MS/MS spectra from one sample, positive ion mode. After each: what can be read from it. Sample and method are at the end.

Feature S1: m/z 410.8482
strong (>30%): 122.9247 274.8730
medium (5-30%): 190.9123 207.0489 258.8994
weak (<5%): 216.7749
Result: Reads as inorganic or metal-containing ion. Eluted at 45 s.

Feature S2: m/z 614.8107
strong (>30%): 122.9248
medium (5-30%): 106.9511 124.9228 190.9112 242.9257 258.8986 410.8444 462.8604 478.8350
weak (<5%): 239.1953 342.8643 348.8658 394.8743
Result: Reads as inorganic or metal-containing ion. Eluted at 45 s.

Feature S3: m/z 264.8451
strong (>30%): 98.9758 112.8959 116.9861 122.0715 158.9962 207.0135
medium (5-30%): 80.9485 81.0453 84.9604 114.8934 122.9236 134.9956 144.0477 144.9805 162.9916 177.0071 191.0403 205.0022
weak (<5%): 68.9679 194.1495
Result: No confident formula. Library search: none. Eluted at 48 s.

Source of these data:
Organism or sample type: Mus musculus domesticus
Mass spectrometer: Q Exactive
Material: serum
Data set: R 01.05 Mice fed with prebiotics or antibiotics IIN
Tags: Mice serum, antibiotics, prebiotics
